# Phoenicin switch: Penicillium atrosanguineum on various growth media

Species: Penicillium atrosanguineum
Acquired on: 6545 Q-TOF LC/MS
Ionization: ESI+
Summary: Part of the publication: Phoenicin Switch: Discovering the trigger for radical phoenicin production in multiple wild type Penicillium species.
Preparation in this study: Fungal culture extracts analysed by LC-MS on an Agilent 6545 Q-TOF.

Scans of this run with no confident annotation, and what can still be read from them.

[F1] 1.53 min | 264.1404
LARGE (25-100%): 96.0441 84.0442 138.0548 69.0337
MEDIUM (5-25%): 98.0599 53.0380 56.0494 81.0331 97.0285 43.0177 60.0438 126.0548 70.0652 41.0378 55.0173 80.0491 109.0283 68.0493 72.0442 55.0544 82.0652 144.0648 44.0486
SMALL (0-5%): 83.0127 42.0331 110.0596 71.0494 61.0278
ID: Ranked ion formulas (unconfirmed): C15H19FNO2+ (100% of fragment height). Low-mass fragments fit 84.0442 C4H6NO+, 82.0652 C5H8N+, 80.0491 C5H6N+, 72.0442 C3H6NO+, 70.0652 C4H8N+, 68.0493 C4H6N+, 60.0438 C2H6NO+, 56.0494 C3H6N+, 55.0544 C4H7+, 55.0173 C3H3O+, 53.0380 C4H5+, 44.0486 C2H6N+, 43.0177 C2H3O+, 41.0378 C3H5+. Possible markers: 84.0442 (glutamate or glutamine fragment).

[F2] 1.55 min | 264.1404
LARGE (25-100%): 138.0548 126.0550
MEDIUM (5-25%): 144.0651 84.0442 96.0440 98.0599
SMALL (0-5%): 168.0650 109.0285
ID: Low-mass fragments fit 84.0442 C4H6NO+.

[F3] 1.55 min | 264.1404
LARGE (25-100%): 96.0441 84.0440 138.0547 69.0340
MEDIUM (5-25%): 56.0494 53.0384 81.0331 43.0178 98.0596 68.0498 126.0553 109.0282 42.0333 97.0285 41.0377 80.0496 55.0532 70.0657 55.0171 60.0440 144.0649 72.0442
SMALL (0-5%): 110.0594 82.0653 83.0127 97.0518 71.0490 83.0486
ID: Low-mass fragments fit 84.0440 C4H6NO+, 80.0496 C5H6N+, 72.0442 C3H6NO+, 70.0657 C4H8N+, 69.0340 C4H5O+, 68.0498 C4H6N+, 60.0440 C2H6NO+, 56.0494 C3H6N+, 55.0532 C4H7+, 55.0171 C3H3O+, 53.0384 C4H5+, 43.0178 C2H3O+, 42.0333 C2H4N+, 41.0377 C3H5+. Possible markers: 84.0440 (glutamate or glutamine fragment).

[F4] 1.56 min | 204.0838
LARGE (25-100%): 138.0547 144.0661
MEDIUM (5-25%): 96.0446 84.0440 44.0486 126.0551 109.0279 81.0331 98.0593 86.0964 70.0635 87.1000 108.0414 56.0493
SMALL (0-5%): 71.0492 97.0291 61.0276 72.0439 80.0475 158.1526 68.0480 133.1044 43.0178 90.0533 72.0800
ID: Low-mass fragments fit 44.0486 C2H6N+.

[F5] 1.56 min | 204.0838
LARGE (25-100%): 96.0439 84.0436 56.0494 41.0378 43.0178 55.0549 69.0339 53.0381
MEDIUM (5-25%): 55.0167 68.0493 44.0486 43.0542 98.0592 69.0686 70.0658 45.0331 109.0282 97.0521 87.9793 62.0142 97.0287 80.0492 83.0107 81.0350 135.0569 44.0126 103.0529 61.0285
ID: Ranked ion formulas (unconfirmed): C6H15NNaO5+ (96% of fragment height). Low-mass fragments fit 80.0492 C5H6N+, 68.0493 C4H6N+, 61.0285 C2H5O2+, 55.0167 C3H3O+, 53.0381 C4H5+, 45.0331 C2H5O+, 44.0486 C2H6N+, 43.0542 C3H7+, 41.0378 C3H5+.

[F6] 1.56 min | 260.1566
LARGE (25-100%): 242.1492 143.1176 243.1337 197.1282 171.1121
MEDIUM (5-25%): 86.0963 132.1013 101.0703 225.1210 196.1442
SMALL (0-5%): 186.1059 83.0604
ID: Low-mass fragments fit 86.0963 C5H12N+. Possible markers: 86.0963 (leucine or isoleucine immonium).

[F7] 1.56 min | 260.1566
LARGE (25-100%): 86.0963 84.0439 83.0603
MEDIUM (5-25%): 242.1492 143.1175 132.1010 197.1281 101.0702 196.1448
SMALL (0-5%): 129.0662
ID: Low-mass fragments fit 86.0963 C5H12N+. Possible markers: 86.0963 (leucine or isoleucine immonium).

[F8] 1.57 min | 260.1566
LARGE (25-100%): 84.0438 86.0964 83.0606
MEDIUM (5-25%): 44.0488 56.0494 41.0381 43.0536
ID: Low-mass fragments fit 86.0964 C5H12N+, 56.0494 C3H6N+, 44.0488 C2H6N+, 43.0536 C3H7+, 41.0381 C3H5+. Possible markers: 86.0964 (leucine or isoleucine immonium).

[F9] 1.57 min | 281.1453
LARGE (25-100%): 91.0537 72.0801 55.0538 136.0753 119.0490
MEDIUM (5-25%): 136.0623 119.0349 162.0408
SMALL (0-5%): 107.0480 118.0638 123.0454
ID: Low-mass fragments fit 72.0801 C4H10N+, 55.0538 C4H7+.

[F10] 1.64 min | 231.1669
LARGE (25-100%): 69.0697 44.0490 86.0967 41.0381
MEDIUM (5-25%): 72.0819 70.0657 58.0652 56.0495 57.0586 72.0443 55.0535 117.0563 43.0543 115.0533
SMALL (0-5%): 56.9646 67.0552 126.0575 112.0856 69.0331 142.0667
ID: Unknown.

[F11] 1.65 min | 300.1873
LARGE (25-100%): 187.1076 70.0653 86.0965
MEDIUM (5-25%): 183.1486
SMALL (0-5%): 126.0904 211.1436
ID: Low-mass fragments fit 86.0965 C5H12N+, 70.0653 C4H8N+. Possible markers: 86.0965 (leucine or isoleucine immonium), 70.0653 (proline immonium).

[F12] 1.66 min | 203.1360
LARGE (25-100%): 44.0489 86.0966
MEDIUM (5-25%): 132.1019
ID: No confident match or formula.

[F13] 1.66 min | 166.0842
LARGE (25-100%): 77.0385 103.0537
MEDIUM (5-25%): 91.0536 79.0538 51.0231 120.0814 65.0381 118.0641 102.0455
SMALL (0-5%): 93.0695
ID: Mass differences fit C2H5NO2 to 91.0536. Low-mass fragments fit 103.0537 C8H7+, 91.0536 C7H7+, 79.0538 C6H7+, 65.0381 C5H5+. Possible markers: 91.0536 (benzyl or tropylium).

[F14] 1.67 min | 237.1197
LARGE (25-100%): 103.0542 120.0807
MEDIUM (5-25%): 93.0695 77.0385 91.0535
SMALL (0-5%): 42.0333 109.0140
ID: Low-mass fragments fit 93.0695 C7H9+.

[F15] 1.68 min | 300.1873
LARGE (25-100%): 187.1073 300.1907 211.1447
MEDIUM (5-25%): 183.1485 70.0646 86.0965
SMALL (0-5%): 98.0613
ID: Low-mass fragments fit 86.0965 C5H12N+, 70.0646 C4H8N+.

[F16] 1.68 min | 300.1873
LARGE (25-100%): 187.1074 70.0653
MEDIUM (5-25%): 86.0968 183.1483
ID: Low-mass fragments fit 86.0968 C5H12N+, 70.0653 C4H8N+. Possible markers: 86.0968 (leucine or isoleucine immonium), 70.0653 (proline immonium).

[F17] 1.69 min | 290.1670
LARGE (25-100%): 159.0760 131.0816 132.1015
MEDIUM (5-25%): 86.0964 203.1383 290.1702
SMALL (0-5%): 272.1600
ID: Low-mass fragments fit 86.0964 C5H12N+. Possible markers: 86.0964 (leucine or isoleucine immonium).

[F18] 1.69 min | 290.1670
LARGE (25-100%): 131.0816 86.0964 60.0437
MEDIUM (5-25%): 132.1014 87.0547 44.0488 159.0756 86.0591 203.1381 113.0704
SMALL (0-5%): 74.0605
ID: Low-mass fragments fit 87.0547 C3H7N2O+, 86.0964 C5H12N+, 86.0591 C4H8NO+, 60.0437 C2H6NO+, 44.0488 C2H6N+. Possible markers: 86.0964 (leucine or isoleucine immonium).

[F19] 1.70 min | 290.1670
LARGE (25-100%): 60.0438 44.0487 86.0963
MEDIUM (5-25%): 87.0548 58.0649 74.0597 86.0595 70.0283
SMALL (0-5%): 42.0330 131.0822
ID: Low-mass fragments fit 87.0548 C3H7N2O+, 86.0963 C5H12N+, 86.0595 C4H8NO+, 74.0597 C3H8NO+, 70.0283 C3H4NO+, 60.0438 C2H6NO+, 58.0649 C3H8N+, 44.0487 C2H6N+. Possible markers: 86.0963 (leucine or isoleucine immonium).
